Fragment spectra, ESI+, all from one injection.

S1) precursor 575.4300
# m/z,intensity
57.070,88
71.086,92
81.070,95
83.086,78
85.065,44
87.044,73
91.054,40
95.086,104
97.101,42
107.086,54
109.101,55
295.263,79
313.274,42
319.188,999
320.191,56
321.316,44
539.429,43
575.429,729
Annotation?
Ion formula probably C33H60NaO6+. Elutes at 6.3 min.
Fragment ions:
  575.429 = precursor
  321.316 = C22H41O+
  319.188 = C17H28NaO4+
  313.274 = C19H37O3+
  295.263 = C19H35O2+
  109.101 = C8H13+
  107.086 = C8H11+
  97.101 = C7H13+
  95.086 = C7H11+
  91.054 = C7H7+
  87.044 = C4H7O2+
  85.065 = C5H9O+
  83.086 = C6H11+
  81.070 = C6H9+
  71.086 = C5H11+
  57.070 = C4H9+

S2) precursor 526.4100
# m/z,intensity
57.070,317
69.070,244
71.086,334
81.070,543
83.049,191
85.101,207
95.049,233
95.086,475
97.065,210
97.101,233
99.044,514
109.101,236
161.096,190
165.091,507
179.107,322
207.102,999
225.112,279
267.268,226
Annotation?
Likely formula C30H52O6 ([M+NH4]+, ion C30H56NO6+). This scan alone may not settle the call. Elutes at 6.3 min.
Fragment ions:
  267.268 = C18H35O+
  225.112 = C12H17O4+
  207.102 = C12H15O3+
  179.107 = C11H15O2+
  165.091 = C10H13O2+
  161.096 = C11H13O+
  109.101 = C8H13+
  99.044 = C5H7O2+
  97.101 = C7H13+
  97.065 = C6H9O+
  95.086 = C7H11+
  95.049 = C6H7O+
  85.101 = C6H13+
  83.049 = C5H7O+
  81.070 = C6H9+
  71.086 = C5H11+
  69.070 = C5H9+
  57.070 = C4H9+

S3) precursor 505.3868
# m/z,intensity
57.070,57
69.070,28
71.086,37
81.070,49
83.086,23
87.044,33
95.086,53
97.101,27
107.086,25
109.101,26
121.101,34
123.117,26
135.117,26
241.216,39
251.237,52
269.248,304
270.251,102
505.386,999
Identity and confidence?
Fragments with one fitting formula: 135.117 C10H15+, 123.117 C9H15+, 109.101 C8H13+, 107.086 C8H11+, 97.101 C7H13+, 95.086 C7H11+, 87.044 C4H7O2+, 83.086 C6H11+, 81.070 C6H9+, 71.086 C5H11+, 69.070 C5H9+, 57.070 C4H9+. No formula scored well. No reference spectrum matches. Elutes at 6.3 min.

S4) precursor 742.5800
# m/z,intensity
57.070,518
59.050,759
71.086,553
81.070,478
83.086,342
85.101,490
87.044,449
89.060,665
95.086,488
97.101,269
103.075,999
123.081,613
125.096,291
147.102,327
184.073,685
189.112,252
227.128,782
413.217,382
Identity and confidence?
Fragments with one fitting formula: 97.101 C7H13+, 95.086 C7H11+, 89.060 C4H9O2+, 87.044 C4H7O2+, 85.101 C6H13+, 83.086 C6H11+, 81.070 C6H9+, 71.086 C5H11+, 59.050 C3H7O+, 57.070 C4H9+. Often a marker: 89.060 (polyethylene glycol unit); isomers are possible. Ranked ion formulas (unconfirmed): C42H80NO9+ (score 0.40, explains 95%). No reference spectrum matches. Elutes at 6.3 min.

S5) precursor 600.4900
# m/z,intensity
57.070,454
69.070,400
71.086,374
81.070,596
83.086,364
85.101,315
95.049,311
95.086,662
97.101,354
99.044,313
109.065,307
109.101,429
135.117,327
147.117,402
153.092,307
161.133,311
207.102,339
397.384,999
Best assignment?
Fragments with one fitting formula: 161.133 C12H17+, 147.117 C11H15+, 135.117 C10H15+, 109.101 C8H13+, 109.065 C7H9O+, 97.101 C7H13+, 95.086 C7H11+, 85.101 C6H13+, 83.086 C6H11+, 81.070 C6H9+, 71.086 C5H11+, 69.070 C5H9+, 57.070 C4H9+. Ranked ion formulas (unconfirmed): C38H67NO2P+ (score 0.14, explains 95%). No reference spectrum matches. Elutes at 6.3 min.

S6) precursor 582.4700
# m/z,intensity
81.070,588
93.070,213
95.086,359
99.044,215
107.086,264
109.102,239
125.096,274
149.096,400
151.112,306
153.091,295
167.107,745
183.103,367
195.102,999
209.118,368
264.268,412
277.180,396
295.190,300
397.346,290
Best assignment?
Fragments with one fitting formula: 151.112 C10H15O+, 149.096 C10H13O+, 109.102 C8H13+, 107.086 C8H11+, 99.044 C5H7O2+, 95.086 C7H11+, 93.070 C7H9+, 81.070 C6H9+. Ranked ion formulas (unconfirmed): C34H64NO6+ (score 0.23, explains 95%). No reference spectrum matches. Elutes at 6.4 min.

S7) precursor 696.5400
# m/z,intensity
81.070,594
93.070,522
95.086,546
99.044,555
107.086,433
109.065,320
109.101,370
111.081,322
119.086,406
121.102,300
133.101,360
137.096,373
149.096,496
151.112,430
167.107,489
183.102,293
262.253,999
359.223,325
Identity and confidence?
Ion formula probably C40H74NO8+. This scan alone may not settle the call. Elutes at 6.4 min.
Fragment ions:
  359.223 = C22H31O4+
  262.253 = C18H32N+
  183.102 = C10H15O3+
  167.107 = C10H15O2+
  151.112 = C10H15O+
  149.096 = C10H13O+
  137.096 = C9H13O+
  119.086 = C9H11+
  111.081 = C7H11O+
  109.101 = C8H13+
  109.065 = C7H9O+
  107.086 = C8H11+
  99.044 = C5H7O2+
  95.086 = C7H11+
  93.070 = C7H9+
  81.070 = C6H9+

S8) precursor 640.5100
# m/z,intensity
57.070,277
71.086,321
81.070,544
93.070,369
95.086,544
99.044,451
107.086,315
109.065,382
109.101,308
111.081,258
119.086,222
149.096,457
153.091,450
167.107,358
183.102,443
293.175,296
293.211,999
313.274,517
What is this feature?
Fragments with one fitting formula: 149.096 C10H13O+, 119.086 C9H11+, 109.101 C8H13+, 109.065 C7H9O+, 107.086 C8H11+, 99.044 C5H7O2+, 95.086 C7H11+, 93.070 C7H9+, 81.070 C6H9+, 71.086 C5H11+, 57.070 C4H9+. No formula scored well. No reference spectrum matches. Elutes at 6.4 min.

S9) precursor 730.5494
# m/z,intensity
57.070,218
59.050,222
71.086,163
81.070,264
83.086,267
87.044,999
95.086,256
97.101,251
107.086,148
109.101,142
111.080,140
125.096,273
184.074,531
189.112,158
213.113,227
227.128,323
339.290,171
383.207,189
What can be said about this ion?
Fragments with one fitting formula: 109.101 C8H13+, 107.086 C8H11+, 97.101 C7H13+, 95.086 C7H11+, 87.044 C4H7O2+, 83.086 C6H11+, 81.070 C6H9+, 71.086 C5H11+, 59.050 C3H7O+, 57.070 C4H9+. No formula scored well. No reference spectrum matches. Elutes at 6.4 min.

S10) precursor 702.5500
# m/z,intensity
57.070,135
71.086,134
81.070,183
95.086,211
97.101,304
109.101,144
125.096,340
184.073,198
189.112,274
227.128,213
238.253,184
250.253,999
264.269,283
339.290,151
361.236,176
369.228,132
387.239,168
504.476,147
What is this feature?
Likely the lipid HexCer 33:1;O3 (C39H75NO9, [M+H]+). This scan alone may not settle the call. Elutes at 6.4 min.
Fragment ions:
  504.476 = C33H62NO2+
  387.239 = C20H35O7+
  369.228 = C20H33O6+
  361.236 = C22H33O4+
  339.290 = C21H39O3+
  264.269 = C18H34N+
  250.253 = C17H32N+
  238.253 = C16H32N+
  227.128 = C12H19O4+
  189.112 = C9H17O4+
  184.073 = C9H12O4+•
  109.101 = C8H13+
  97.101 = C7H13+
  95.086 = C7H11+
  81.070 = C6H9+
  71.086 = C5H11+
  57.070 = C4H9+

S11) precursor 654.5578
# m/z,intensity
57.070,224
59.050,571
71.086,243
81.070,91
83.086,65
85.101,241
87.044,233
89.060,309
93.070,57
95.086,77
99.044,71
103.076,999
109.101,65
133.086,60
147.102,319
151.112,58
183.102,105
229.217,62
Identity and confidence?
Fragments with one fitting formula: 151.112 C10H15O+, 109.101 C8H13+, 95.086 C7H11+, 93.070 C7H9+, 89.060 C4H9O2+, 87.044 C4H7O2+, 85.101 C6H13+, 83.086 C6H11+, 81.070 C6H9+, 71.086 C5H11+, 59.050 C3H7O+, 57.070 C4H9+. Often a marker: 89.060 (polyethylene glycol unit); isomers are possible. Ranked ion formulas (unconfirmed): C39H77NO4P+ (score 0.21, explains 100%). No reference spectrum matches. Elutes at 6.4 min.

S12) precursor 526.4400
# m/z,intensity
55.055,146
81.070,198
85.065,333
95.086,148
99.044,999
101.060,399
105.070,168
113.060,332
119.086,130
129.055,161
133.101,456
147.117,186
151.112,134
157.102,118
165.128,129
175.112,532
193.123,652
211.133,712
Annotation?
Fragments with one fitting formula: 165.128 C11H17O+, 157.102 C12H13+, 151.112 C10H15O+, 147.117 C11H15+, 129.055 C6H9O3+, 119.086 C9H11+, 105.070 C8H9+, 101.060 C5H9O2+, 99.044 C5H7O2+, 95.086 C7H11+, 85.065 C5H9O+, 81.070 C6H9+, 55.055 C4H7+. Ranked ion formulas (unconfirmed): C31H61NO3P+ (score 0.08, explains 100%). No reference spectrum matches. Elutes at 6.4 min.

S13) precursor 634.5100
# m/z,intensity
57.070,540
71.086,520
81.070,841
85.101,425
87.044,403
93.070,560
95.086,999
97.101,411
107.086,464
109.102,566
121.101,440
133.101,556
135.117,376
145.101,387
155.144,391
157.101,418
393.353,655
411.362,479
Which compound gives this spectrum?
Fragments with one fitting formula: 157.101 C12H13+, 155.144 C10H19O+, 145.101 C11H13+, 135.117 C10H15+, 109.102 C8H13+, 107.086 C8H11+, 97.101 C7H13+, 95.086 C7H11+, 93.070 C7H9+, 87.044 C4H7O2+, 85.101 C6H13+, 81.070 C6H9+, 71.086 C5H11+, 57.070 C4H9+. No formula scored well. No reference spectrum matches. Elutes at 6.4 min.

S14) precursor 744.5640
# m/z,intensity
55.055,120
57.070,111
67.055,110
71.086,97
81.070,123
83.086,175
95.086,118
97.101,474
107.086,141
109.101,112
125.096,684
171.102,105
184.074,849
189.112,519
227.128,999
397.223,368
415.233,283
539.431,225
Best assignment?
Fragments with one fitting formula: 109.101 C8H13+, 107.086 C8H11+, 97.101 C7H13+, 95.086 C7H11+, 83.086 C6H11+, 81.070 C6H9+, 71.086 C5H11+, 67.055 C5H7+, 57.070 C4H9+, 55.055 C4H7+. No formula scored well. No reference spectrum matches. Elutes at 6.4 min.

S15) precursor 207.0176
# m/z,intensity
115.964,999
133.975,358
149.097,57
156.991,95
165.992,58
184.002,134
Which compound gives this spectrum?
Reads as inorganic or metal-containing ion. Elutes at 6.4 min.

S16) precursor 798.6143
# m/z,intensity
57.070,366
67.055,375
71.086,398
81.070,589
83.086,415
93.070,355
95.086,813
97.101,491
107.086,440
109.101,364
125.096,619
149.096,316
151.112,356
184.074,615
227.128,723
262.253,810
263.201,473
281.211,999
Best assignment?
Fragments with one fitting formula: 109.101 C8H13+, 107.086 C8H11+, 97.101 C7H13+, 95.086 C7H11+, 93.070 C7H9+, 83.086 C6H11+, 81.070 C6H9+, 71.086 C5H11+, 67.055 C5H7+, 57.070 C4H9+. No formula scored well. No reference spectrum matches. Elutes at 6.4 min.

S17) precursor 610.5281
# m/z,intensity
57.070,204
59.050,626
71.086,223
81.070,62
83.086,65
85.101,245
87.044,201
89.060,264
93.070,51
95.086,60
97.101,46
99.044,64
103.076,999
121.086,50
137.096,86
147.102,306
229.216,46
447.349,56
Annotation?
[M+NH4]+ of C33H68O8; a weak lead is CCCCCCCCCCCCCCOCC(C)OCC(C)OCC(C)OCC(C)OCC(C)OCCOCCO or something close to it. Class: Organooxygen compounds. This scan alone may not settle the call. Elutes at 6.5 min.
Fragment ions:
  229.216 = C14H29O2+
  147.102 = C7H15O3+
  137.096 = C9H13O+
  103.076 = C5H11O2+
  99.044 = C5H7O2+
  97.101 = C7H13+
  95.086 = C7H11+
  93.070 = C7H9+
  87.044 = C4H7O2+
  85.101 = C6H13+
  83.086 = C6H11+
  81.070 = C6H9+
  71.086 = C5H11+
  59.050 = C3H7O+
  57.070 = C4H9+
Chance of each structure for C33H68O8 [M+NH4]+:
  CCCCCCCCCCCCCCCOCC(C)OCC(C)OCC(C)OCC(C)OCCOCCOCCO (0.14)
  CCCCCCCCCCCCCCOCC(C)OCC(C)OCC(C)OCC(C)OCC(C)OCCOCCO (0.08)
  none of these (0.78)

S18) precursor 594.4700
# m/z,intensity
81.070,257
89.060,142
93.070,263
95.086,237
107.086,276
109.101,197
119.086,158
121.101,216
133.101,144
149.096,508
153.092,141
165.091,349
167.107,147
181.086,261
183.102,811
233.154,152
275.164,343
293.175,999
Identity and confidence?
Likely formula C35H60O6 ([M+NH4]+, ion C35H64NO6+). This scan alone may not settle the call. Elutes at 6.5 min.
Fragment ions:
  293.175 = C17H25O4+
  275.164 = C17H23O3+
  233.154 = C15H21O2+
  183.102 = C10H15O3+
  181.086 = C10H13O3+
  167.107 = C10H15O2+
  165.091 = C10H13O2+
  153.092 = C9H13O2+
  149.096 = C10H13O+
  119.086 = C9H11+
  109.101 = C8H13+
  107.086 = C8H11+
  95.086 = C7H11+
  93.070 = C7H9+
  81.070 = C6H9+

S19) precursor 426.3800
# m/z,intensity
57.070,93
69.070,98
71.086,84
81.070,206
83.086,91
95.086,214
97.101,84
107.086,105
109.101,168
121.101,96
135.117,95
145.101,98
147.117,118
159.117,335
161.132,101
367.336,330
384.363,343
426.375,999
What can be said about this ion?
Fragments with one fitting formula: 161.132 C12H17+, 159.117 C12H15+, 147.117 C11H15+, 145.101 C11H13+, 135.117 C10H15+, 109.101 C8H13+, 107.086 C8H11+, 97.101 C7H13+, 95.086 C7H11+, 83.086 C6H11+, 81.070 C6H9+, 71.086 C5H11+, 69.070 C5H9+, 57.070 C4H9+. No formula scored well. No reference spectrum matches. Elutes at 6.5 min.

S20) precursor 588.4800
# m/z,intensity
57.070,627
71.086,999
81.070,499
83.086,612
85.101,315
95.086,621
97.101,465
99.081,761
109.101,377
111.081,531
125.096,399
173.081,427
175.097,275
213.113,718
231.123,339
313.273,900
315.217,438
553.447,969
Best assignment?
Fragments with one fitting formula: 111.081 C7H11O+, 109.101 C8H13+, 99.081 C6H11O+, 97.101 C7H13+, 95.086 C7H11+, 85.101 C6H13+, 83.086 C6H11+, 81.070 C6H9+, 71.086 C5H11+, 57.070 C4H9+. No formula scored well. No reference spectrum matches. Elutes at 6.5 min.

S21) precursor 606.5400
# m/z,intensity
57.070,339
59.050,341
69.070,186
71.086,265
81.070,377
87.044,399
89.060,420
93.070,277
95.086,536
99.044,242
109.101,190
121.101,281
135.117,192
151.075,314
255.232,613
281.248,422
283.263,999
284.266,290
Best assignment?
Fragments with one fitting formula: 135.117 C10H15+, 109.101 C8H13+, 99.044 C5H7O2+, 95.086 C7H11+, 93.070 C7H9+, 89.060 C4H9O2+, 87.044 C4H7O2+, 81.070 C6H9+, 71.086 C5H11+, 69.070 C5H9+, 59.050 C3H7O+, 57.070 C4H9+. Often a marker: 89.060 (polyethylene glycol unit); isomers are possible. No formula scored well. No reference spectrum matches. Elutes at 6.5 min.

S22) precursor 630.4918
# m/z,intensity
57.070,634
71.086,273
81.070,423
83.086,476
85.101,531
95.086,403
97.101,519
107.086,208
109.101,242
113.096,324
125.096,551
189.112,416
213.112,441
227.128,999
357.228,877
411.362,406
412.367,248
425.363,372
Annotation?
Fragments with one fitting formula: 109.101 C8H13+, 107.086 C8H11+, 97.101 C7H13+, 95.086 C7H11+, 85.101 C6H13+, 83.086 C6H11+, 81.070 C6H9+, 71.086 C5H11+, 57.070 C4H9+. Ranked ion formulas (unconfirmed): C35H68NO8+ (score 0.27, explains 91%). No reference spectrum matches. Elutes at 6.5 min.

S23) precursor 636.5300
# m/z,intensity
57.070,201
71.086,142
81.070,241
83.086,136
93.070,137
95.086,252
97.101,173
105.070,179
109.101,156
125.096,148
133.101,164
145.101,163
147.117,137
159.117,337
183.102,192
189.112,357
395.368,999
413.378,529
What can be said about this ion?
Fragments with one fitting formula: 159.117 C12H15+, 147.117 C11H15+, 145.101 C11H13+, 109.101 C8H13+, 105.070 C8H9+, 97.101 C7H13+, 95.086 C7H11+, 93.070 C7H9+, 83.086 C6H11+, 81.070 C6H9+, 71.086 C5H11+, 57.070 C4H9+. Ranked ion formulas (unconfirmed): C37H70N3O5+ (score 0.23, explains 89%). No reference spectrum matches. Elutes at 6.5 min.

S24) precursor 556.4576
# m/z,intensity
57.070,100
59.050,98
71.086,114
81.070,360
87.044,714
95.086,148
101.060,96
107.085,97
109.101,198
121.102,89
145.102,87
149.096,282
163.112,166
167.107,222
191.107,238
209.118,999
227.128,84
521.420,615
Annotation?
Likely formula C32H58O6 ([M+NH4]+, ion C32H62NO6+). Elutes at 6.5 min.
Fragment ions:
  521.420 = C32H57O5+
  227.128 = C12H19O4+
  209.118 = C12H17O3+
  191.107 = C12H15O2+
  167.107 = C10H15O2+
  163.112 = C11H15O+
  149.096 = C10H13O+
  145.102 = C11H13+
  109.101 = C8H13+
  107.085 = C8H11+
  101.060 = C5H9O2+
  95.086 = C7H11+
  87.044 = C4H7O2+
  81.070 = C6H9+
  71.086 = C5H11+
  59.050 = C3H7O+
  57.070 = C4H9+

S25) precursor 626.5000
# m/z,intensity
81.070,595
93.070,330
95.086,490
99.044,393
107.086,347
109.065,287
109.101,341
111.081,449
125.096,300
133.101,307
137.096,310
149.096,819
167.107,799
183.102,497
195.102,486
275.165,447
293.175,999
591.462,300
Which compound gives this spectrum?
Ion formula probably C36H68NO7+. Elutes at 6.5 min.
Fragment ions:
  591.462 = C36H63O6+
  293.175 = C17H25O4+
  275.165 = C17H23O3+
  195.102 = C11H15O3+
  183.102 = C10H15O3+
  167.107 = C10H15O2+
  149.096 = C10H13O+
  137.096 = C9H13O+
  111.081 = C7H11O+
  109.101 = C8H13+
  109.065 = C7H9O+
  107.086 = C8H11+
  99.044 = C5H7O2+
  95.086 = C7H11+
  93.070 = C7H9+
  81.070 = C6H9+

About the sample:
Sample origin: Homo sapiens
Mass spectrometer: Q Exactive
Material: vagina
Clinical group: healthy
Extract: ethanol-water (9:1)
Method: C18 positive ESI, Q Exactive
Dataset: Amerindians UrbanizationGradient
